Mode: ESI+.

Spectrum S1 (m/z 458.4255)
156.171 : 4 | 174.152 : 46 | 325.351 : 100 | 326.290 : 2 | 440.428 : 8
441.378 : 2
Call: C27H56NO4+; most likely C27H55NO4 as [M+H]+. No structure assigned. Likely class: Fatty Acyls. A better scan would help confirm this. RT 3211 s.
Annotated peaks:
- m/z 174.152 C9H20NO2+
- m/z 325.351 C22H45O+

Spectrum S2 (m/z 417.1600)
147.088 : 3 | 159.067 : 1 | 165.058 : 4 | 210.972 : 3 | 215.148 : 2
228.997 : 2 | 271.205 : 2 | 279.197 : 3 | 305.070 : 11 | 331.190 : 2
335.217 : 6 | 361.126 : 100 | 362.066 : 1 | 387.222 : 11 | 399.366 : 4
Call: Tentative composition C19H31O6P2+. A better scan would help confirm this. Much of the strong signal is not assigned to this ion. RT 3183 s.

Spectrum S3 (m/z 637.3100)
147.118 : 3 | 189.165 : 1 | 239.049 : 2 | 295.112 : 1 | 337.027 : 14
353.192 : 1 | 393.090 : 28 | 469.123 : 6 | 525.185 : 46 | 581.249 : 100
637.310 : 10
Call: Neutral losses: C4H8 to 581.249. Candidate ion formulas, none certain: C29H49O15+ 0.42. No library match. RT 3158 s.

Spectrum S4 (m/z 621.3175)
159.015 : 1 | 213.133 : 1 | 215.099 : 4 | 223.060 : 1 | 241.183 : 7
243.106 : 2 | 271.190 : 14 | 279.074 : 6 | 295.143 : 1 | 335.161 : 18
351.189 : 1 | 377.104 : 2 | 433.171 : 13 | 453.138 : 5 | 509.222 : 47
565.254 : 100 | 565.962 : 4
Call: C33H51O7P2+; most likely C33H50O7P2 as [M+H]+. No structure assigned. Likely class: Benzene and substituted derivatives. A better scan would help confirm this. RT 3171 s.
Chance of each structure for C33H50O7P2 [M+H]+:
- 0.29 CC(C)(C)c1ccc(OP2OCC3(CO2)COP(=O)(Oc2ccc(C(C)(C)C)cc2C(C)(C)C)OC3)c(C(C)(C)C)c1
- 0.03 CC(C)(C)c1ccc(OP2(=O)OCC3(CO2)COP(=O)(c2ccc(C(C)(C)C)cc2C(C)(C)C)OC3)c(C(C)(C)C)c1 (in silico)
- 0.68 other
Annotated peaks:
- m/z 241.183 C14H25O3+
- m/z 433.171 C23H31O4P2+
- m/z 509.222 C26H39O6P2+
- m/z 565.254 C29H43O7P2+ loss of C4H8

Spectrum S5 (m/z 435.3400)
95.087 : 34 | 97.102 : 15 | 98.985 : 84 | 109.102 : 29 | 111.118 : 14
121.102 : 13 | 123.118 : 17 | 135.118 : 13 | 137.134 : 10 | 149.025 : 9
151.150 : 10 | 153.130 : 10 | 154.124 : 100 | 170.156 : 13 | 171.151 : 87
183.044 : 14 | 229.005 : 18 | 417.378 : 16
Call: By mass alone: 137.134 C10H17+, 111.118 C8H15+, 97.102 C7H13+. No confident formula. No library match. RT 3257 s.

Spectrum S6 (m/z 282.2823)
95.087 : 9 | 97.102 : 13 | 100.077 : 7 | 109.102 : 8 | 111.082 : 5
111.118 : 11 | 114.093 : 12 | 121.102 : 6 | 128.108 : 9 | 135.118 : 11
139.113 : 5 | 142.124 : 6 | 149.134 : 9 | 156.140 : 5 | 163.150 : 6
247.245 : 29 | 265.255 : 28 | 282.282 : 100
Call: A weak lead: FA 18:1 amide, C18H35NO, [M+H]+. RT 3279 s.
Annotated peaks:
- m/z 95.087 C7H11+
- m/z 97.102 C7H13+
- m/z 100.077 C5H10NO+
- m/z 109.102 C8H13+
- m/z 111.082 C7H11O+
- m/z 111.118 C8H15+
- m/z 114.093 C6H12NO+
- m/z 121.102 C9H13+
- m/z 128.108 C7H14NO+
- m/z 135.118 C10H15+
- m/z 139.113 C9H15O+
- m/z 142.124 C8H16NO+
- m/z 149.134 C11H17+
- m/z 156.140 C9H18NO+
- m/z 247.245 C18H31+ loss of H2O + NH3
- m/z 265.255 C18H33O+ loss of NH3
- m/z 282.282 C18H36NO+ precursor

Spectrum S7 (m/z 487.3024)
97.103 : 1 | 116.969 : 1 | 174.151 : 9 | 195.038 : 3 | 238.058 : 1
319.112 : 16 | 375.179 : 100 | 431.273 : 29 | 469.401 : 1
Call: C29H44O4P+; most likely C29H43O4P as [M+H]+. No structure assigned. A better scan would help confirm this. RT 3242 s.
Chance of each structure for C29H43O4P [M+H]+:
- 0.38 CC(C)(C)c1cc2c(c(C(C)(C)C)c1)OP(=O)(O)Oc1c(cc(C(C)(C)C)cc1C(C)(C)C)C2
- 0.03 CC(C)(C)c1ccc2c(C(C)(C)C)c1Cc1c(C(C)(C)C)ccc(c1C(C)(C)C)OP(=O)(O)O2
- 0.03 COP1(=O)Oc2c(cc(C(C)(C)C)cc2C(C)(C)C)-c2cc(C(C)(C)C)cc(C(C)(C)C)c2O1
- 0.03 CC(C)(C)c1cc2c(c(C(C)(C)C)c1)Cc1c(cc(C(C)(C)C)cc1C(C)(C)C)OP(=O)(O)O2
- 0.53 other
Annotated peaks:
- m/z 319.112 C17H20O4P+
- m/z 375.179 C21H28O4P+
- m/z 431.273 C26H40O3P+ loss of C3H4O

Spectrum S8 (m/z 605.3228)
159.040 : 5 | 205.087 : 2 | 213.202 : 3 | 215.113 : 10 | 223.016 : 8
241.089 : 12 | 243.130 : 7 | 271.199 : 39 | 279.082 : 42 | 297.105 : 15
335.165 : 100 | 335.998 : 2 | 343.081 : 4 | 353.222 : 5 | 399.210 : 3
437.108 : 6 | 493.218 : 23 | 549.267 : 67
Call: Ion formula C33H51O6P2+; adduct and structure open. A better scan would help confirm this. RT 3172 s.

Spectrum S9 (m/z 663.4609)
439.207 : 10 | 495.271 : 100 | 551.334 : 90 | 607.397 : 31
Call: Likely Tris(2,4-di-tert-butylphenyl)phosphate, CC(C)(C)c1ccc(OP(=O)(Oc2ccc(C(C)(C)C)cc2C(C)(C)C)Oc2ccc(C(C)(C)C)cc2C(C)(C)C)c(C(C)(C)C)c1 (C42H63O4P, [M+H]+). Likely class: Organic phosphoric acids and derivatives. RT 3251 s.
Chance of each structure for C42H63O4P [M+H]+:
- 0.80 Tris(2,4-di-tert-butylphenyl)phosphate, CC(C)(C)c1ccc(OP(=O)(Oc2ccc(C(C)(C)C)cc2C(C)(C)C)Oc2ccc(C(C)(C)C)cc2C(C)(C)C)c(C(C)(C)C)c1
- 0.04 tris(3,5-ditert-butylphenyl) phosphate, CC(C)(C)c1cc(OP(=O)(Oc2cc(C(C)(C)C)cc(C(C)(C)C)c2)Oc2cc(C(C)(C)C)cc(C(C)(C)C)c2)cc(C(C)(C)C)c1
- 0.16 other
Annotated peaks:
- m/z 439.207 C26H32O4P+
- m/z 495.271 C30H40O4P+
- m/z 551.334 C34H48O4P+
- m/z 607.397 C38H56O4P+ loss of C4H8

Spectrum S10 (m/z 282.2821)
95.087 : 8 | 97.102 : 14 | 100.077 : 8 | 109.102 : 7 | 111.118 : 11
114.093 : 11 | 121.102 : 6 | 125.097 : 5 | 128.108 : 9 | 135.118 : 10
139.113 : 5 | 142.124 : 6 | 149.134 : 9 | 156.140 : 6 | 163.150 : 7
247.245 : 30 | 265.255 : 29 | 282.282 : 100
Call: A weak lead: FA 18:1 amide, C18H35NO, [M+H]+. RT 3212 s.
Annotated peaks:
- m/z 95.087 C7H11+
- m/z 97.102 C7H13+
- m/z 100.077 C5H10NO+
- m/z 109.102 C8H13+
- m/z 111.118 C8H15+
- m/z 114.093 C6H12NO+
- m/z 121.102 C9H13+
- m/z 125.097 C8H13O+
- m/z 128.108 C7H14NO+
- m/z 135.118 C10H15+
- m/z 139.113 C9H15O+
- m/z 142.124 C8H16NO+
- m/z 149.134 C11H17+
- m/z 156.140 C9H18NO+
- m/z 247.245 C18H31+ loss of H2O + NH3
- m/z 265.255 C18H33O+ loss of NH3
- m/z 282.282 C18H36NO+ precursor

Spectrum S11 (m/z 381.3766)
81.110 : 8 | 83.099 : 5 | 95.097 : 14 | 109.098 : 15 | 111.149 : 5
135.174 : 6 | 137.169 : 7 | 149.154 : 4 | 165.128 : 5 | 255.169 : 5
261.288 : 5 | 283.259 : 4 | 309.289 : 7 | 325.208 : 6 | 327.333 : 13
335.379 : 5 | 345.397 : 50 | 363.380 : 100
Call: Tentative composition C25H49O2+. A better scan would help confirm this. Much of the strong signal is not assigned to this ion. RT 3199 s.

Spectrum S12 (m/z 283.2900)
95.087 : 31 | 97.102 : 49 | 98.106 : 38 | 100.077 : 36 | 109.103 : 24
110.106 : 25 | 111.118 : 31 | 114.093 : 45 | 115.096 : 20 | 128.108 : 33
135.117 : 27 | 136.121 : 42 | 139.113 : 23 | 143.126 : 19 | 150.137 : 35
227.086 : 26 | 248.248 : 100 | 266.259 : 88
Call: No confident formula. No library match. RT 3173 s.

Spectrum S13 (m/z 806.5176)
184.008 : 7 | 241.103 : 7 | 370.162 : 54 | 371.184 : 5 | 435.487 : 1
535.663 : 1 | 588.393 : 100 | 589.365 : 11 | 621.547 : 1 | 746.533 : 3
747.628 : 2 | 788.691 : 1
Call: C48H69N3NaO6+; most likely C48H69N3O6 as [M+Na]+. No structure assigned. Likely class: Benzene and substituted derivatives. A better scan would help confirm this. RT 3268 s.
Chance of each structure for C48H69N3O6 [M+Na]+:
- 0.30 Irganox 3114, CC(C)(C)c1cc(Cn2c(=O)n(Cc3cc(C(C)(C)C)c(O)c(C(C)(C)C)c3)c(=O)n(Cc3cc(C(C)(C)C)c(O)c(C(C)(C)C)c3)c2=O)cc(C(C)(C)C)c1O
- 0.70 other

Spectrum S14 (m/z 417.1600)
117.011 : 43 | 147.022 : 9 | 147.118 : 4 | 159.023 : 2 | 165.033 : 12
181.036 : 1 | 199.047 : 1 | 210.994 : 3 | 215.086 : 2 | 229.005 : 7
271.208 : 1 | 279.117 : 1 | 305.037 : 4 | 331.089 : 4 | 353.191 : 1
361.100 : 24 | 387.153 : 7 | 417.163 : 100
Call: Tentative composition C19H31O6P2+. A better scan would help confirm this. RT 3247 s.
Chance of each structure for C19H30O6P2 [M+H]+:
- 0.35 CC(C)(C)c1ccc(OP2OCC3(COP(O)OC3)CO2)c(C(C)(C)C)c1
- 0.65 other
Annotated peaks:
- m/z 147.022 C5H8O3P+
- m/z 147.118 C11H15+
- m/z 210.994 C5H9O5P2+
- m/z 305.037 C11H15O6P2+
- m/z 331.089 C14H21O5P2+ loss of C5H10O
- m/z 361.100 C15H23O6P2+ loss of C4H8
- m/z 387.153 C18H29O5P2+ loss of CH2O
- m/z 417.163 C19H31O6P2+ precursor

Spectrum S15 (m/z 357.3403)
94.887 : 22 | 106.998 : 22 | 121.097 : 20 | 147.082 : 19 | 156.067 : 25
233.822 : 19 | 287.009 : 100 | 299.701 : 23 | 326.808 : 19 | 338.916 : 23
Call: Tentative composition C22H45O3+. A better scan would help confirm this. RT 3229 s.

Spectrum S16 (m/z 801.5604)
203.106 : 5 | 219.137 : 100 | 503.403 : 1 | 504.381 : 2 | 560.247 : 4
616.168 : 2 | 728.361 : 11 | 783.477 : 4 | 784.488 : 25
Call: C48H73N4O6+; most likely C48H69N3O6 as [M+NH4]+. No structure assigned. Another ion of the same compound would help confirm this. RT 3301 s.
Annotated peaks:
- m/z 203.106 C8H15N2O4+
- m/z 219.137 C9H19N2O4+

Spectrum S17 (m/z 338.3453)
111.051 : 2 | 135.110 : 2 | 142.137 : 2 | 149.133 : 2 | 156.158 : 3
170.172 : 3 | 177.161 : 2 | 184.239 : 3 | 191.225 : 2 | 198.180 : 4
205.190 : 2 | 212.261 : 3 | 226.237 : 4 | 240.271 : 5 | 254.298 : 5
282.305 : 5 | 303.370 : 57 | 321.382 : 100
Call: Tentative composition C22H44NO+. A better scan would help confirm this. Much of the strong signal is not assigned to this ion. RT 3198 s.

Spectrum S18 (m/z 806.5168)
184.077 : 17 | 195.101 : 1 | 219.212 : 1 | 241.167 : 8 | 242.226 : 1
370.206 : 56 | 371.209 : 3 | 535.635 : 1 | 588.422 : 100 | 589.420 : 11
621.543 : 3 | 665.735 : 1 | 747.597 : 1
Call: C48H69N3NaO6+; most likely C48H69N3O6 as [M+Na]+. No structure assigned. Likely class: Benzene and substituted derivatives. A better scan would help confirm this. RT 3206 s.
Chance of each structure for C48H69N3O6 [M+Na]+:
- 0.30 Irganox 3114, CC(C)(C)c1cc(Cn2c(=O)n(Cc3cc(C(C)(C)C)c(O)c(C(C)(C)C)c3)c(=O)n(Cc3cc(C(C)(C)C)c(O)c(C(C)(C)C)c3)c2=O)cc(C(C)(C)C)c1O
- 0.70 other

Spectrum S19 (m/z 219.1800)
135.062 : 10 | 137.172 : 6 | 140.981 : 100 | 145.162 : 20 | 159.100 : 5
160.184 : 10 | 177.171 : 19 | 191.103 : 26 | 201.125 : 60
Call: Neutral losses: C2H2O to 177.171. By mass alone: 160.184 C8H22N3+. No confident formula. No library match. RT 3294 s.

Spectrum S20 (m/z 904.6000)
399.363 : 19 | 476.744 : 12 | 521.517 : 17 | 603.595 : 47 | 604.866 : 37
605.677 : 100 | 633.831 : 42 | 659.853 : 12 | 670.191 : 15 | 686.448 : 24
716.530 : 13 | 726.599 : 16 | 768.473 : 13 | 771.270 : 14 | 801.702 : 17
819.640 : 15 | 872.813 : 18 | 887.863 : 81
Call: Tentative composition C47H87NO13P+. Much of the strong signal is not assigned to this ion. RT 3227 s.

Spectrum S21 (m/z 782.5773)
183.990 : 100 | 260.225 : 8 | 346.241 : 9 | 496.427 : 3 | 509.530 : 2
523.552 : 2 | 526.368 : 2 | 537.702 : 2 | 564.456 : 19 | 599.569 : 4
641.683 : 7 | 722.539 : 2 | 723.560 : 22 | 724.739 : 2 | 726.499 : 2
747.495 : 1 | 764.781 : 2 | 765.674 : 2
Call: Tentative composition C44H81NO8P+. RT 3257 s.

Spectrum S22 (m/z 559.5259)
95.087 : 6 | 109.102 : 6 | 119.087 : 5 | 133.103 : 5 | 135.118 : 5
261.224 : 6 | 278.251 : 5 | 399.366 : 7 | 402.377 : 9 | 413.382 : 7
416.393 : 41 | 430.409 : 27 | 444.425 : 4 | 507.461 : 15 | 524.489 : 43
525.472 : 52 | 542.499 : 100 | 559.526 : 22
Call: Tentative composition C36H67N2O2+. RT 3227 s.
Annotated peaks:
- m/z 95.087 C7H11+
- m/z 109.102 C8H13+
- m/z 119.087 C9H11+
- m/z 133.103 C10H13+
- m/z 135.118 C10H15+
- m/z 261.224 C18H29O+
- m/z 278.251 C18H32NO+
- m/z 399.366 C28H47O+
- m/z 402.377 C27H48NO+
- m/z 413.382 C29H49O+
- m/z 416.393 C28H50NO+
- m/z 430.409 C29H52NO+
- m/z 444.425 C30H54NO+
- m/z 524.489 C36H62NO+ loss of H2O + NH3
- m/z 542.499 C36H64NO2+ loss of NH3
- m/z 559.526 C36H67N2O2+ precursor

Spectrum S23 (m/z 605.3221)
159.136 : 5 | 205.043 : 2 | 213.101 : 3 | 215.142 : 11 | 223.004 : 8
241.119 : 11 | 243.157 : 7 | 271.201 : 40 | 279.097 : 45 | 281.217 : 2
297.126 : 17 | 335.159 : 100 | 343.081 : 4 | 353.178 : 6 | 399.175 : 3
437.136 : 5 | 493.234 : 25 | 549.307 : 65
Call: Likely Bis (2,4-di-tert-butylphenyl) pentaerythritol diphosphite, CC(C)(C)c1ccc(OP2OCC3(CO2)COP(Oc2ccc(C(C)(C)C)cc2C(C)(C)C)OC3)c(C(C)(C)C)c1 (C33H50O6P2, [M+H]+). Likely class: Benzene and substituted derivatives. A better scan would help confirm this. RT 3302 s.
Chance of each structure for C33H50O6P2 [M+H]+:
- 0.73 Bis (2,4-di-tert-butylphenyl) pentaerythritol diphosphite, CC(C)(C)c1ccc(OP2OCC3(CO2)COP(Oc2ccc(C(C)(C)C)cc2C(C)(C)C)OC3)c(C(C)(C)C)c1
- 0.27 other
Annotated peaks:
- m/z 437.136 C21H27O6P2+
- m/z 493.234 C26H39O5P2+

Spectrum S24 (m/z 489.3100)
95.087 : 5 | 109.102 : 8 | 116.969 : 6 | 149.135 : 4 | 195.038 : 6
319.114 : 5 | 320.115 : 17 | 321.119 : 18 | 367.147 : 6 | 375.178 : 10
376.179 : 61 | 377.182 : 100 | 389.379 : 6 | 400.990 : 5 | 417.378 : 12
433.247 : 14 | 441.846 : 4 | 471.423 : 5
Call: Tentative composition C29H44O4P+. What was isolated is the M+2 isotope of that ion. RT 3297 s.

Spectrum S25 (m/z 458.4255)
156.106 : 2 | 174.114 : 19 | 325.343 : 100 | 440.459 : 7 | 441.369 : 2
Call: Ion formula C27H56NO4+; adduct and structure open. A better scan would help confirm this. RT 3267 s.

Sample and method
Species: Mus musculus
Mass spectrometer: LTQ Orbitrap Velos
Preparation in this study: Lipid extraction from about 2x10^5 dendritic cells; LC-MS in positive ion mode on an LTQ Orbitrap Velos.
Material: dendritic cells
Treatment: untreated
Method: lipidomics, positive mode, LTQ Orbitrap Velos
Time: 0 h
Project: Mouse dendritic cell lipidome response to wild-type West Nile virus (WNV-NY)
Keywords: omics, proteomics, West Nile virus
Accession: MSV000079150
